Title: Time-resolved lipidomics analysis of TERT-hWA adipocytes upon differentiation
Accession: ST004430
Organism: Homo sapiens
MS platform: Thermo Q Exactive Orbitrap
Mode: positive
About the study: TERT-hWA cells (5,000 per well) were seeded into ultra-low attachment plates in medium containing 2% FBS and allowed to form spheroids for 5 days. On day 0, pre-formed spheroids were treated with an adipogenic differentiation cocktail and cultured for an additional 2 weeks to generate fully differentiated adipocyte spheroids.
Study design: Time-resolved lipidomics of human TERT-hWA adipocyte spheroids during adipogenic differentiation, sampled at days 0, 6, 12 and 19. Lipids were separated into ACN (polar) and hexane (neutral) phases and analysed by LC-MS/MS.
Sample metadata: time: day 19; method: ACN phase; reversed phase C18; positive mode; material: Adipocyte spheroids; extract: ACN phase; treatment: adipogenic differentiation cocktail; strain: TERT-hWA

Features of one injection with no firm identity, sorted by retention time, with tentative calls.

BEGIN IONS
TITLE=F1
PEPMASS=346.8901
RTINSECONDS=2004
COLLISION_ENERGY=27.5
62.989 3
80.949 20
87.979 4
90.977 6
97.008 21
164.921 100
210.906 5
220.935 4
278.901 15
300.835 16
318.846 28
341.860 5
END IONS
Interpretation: Reads as inorganic or metal-containing ion. The spectrum may be mixed.

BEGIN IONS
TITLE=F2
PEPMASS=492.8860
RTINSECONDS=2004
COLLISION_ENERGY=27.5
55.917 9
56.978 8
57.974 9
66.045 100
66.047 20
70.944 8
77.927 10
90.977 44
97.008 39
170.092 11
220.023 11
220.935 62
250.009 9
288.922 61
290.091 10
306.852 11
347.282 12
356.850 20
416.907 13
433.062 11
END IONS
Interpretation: Reads as inorganic or metal-containing ion. A better scan would help confirm this.

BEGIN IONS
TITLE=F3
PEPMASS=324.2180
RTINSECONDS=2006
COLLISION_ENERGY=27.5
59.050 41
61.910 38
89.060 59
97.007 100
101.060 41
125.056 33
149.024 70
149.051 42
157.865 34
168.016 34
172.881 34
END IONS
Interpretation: The ion is C18H30NO4+. A better scan would help confirm this. Much of the strong signal is not assigned to this ion.

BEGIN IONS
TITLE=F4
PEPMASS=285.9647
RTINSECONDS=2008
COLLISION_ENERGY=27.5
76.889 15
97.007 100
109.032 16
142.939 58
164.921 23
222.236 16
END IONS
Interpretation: Reads as inorganic or metal-containing ion. A better scan would help confirm this. The spectrum may be mixed.

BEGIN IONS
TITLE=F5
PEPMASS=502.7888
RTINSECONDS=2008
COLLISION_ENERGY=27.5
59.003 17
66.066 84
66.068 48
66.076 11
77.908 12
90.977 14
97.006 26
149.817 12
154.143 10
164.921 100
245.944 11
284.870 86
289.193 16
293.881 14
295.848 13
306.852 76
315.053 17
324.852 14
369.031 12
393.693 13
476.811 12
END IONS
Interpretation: Reads as inorganic or metal-containing ion.

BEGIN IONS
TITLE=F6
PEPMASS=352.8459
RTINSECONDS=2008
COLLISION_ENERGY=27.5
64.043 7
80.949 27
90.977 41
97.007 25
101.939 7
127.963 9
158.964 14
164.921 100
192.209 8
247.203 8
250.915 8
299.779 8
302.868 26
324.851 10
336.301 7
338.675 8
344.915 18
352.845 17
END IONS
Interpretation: Reads as inorganic or metal-containing ion. The spectrum may be mixed.

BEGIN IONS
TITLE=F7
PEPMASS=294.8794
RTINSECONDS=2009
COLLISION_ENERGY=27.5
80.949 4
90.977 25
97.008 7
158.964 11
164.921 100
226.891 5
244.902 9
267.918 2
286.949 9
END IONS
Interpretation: Reads as inorganic or metal-containing ion.

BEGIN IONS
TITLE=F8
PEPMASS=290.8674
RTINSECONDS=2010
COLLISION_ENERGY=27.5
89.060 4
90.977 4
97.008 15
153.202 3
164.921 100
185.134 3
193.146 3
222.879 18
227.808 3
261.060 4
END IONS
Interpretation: Reads as inorganic or metal-containing ion.

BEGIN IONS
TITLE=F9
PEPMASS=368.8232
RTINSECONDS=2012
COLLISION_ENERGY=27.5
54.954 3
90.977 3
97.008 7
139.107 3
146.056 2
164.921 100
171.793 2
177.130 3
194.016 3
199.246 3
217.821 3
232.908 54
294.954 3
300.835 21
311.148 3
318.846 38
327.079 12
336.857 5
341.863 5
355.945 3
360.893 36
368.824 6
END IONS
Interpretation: Reads as inorganic or metal-containing ion. The spectrum may be mixed.

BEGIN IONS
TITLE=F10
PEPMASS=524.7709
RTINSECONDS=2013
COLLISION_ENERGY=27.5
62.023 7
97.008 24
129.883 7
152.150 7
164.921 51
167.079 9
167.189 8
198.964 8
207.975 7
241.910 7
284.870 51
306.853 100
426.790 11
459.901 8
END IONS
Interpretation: Reads as inorganic or metal-containing ion.

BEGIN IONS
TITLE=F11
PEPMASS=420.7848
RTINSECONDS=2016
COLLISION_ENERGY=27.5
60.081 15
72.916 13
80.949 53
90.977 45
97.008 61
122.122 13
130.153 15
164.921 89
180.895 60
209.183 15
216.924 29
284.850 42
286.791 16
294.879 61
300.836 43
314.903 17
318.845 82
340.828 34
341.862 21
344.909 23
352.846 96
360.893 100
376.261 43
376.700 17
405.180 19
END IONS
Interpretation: Reads as inorganic or metal-containing ion. The spectrum may be mixed.

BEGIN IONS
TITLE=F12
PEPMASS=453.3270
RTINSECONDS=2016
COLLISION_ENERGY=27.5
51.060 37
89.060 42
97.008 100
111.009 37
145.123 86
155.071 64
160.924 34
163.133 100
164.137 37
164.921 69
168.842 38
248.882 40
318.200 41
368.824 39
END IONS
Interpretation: Tentative composition C22H46NO8+. The selected precursor is its M+1 isotope peak.

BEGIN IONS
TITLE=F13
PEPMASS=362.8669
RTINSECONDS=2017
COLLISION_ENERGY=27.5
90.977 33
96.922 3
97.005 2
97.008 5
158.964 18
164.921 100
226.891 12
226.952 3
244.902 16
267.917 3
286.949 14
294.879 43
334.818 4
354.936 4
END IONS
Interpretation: Reads as inorganic or metal-containing ion.

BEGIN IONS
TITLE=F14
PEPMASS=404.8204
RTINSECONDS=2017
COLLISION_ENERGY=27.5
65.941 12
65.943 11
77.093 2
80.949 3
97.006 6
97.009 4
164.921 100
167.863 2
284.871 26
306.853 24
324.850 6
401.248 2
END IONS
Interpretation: Reads as inorganic or metal-containing ion.

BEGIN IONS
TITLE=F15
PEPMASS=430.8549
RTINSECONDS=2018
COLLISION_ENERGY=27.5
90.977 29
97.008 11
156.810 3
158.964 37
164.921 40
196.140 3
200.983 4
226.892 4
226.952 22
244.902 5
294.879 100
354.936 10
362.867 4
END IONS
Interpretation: Reads as inorganic or metal-containing ion.

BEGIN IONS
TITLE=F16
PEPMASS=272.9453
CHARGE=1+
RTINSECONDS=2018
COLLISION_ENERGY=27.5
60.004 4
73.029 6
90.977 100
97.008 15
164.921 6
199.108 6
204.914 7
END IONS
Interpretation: Reads as inorganic or metal-containing ion. The spectrum may be mixed.

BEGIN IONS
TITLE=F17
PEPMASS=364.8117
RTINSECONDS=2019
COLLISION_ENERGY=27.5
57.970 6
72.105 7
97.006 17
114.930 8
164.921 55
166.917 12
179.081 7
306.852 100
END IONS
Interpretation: Reads as inorganic or metal-containing ion.

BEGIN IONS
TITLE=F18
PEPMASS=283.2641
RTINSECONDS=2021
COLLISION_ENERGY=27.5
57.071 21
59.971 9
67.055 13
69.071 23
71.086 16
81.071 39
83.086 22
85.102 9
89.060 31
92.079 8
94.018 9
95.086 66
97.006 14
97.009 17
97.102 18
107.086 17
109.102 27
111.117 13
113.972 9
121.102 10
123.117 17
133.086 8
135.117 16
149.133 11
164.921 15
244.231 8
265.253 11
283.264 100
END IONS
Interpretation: C18H35O2+; most likely C18H34O2 as [M+H]+. No structure assigned.
Peak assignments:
- 57.071 C4H9+
- 67.055 C5H7+
- 69.071 C5H9+
- 71.086 C5H11+
- 81.071 C6H9+
- 83.086 C6H11+
- 85.102 C6H13+
- 95.086 C7H11+
- 97.102 C7H13+
- 107.086 C8H11+
- 109.102 C8H13+
- 111.117 C8H15+
- 121.102 C9H13+
- 123.117 C9H15+
- 135.117 C10H15+
- 149.133 C11H17+
- 265.253 C18H33O+ (loss of H2O)
- 283.264 precursor

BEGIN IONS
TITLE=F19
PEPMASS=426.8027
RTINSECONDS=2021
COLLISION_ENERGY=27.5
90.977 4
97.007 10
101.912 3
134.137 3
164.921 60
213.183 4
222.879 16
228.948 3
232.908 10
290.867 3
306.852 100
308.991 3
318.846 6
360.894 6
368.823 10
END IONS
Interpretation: Reads as inorganic or metal-containing ion.
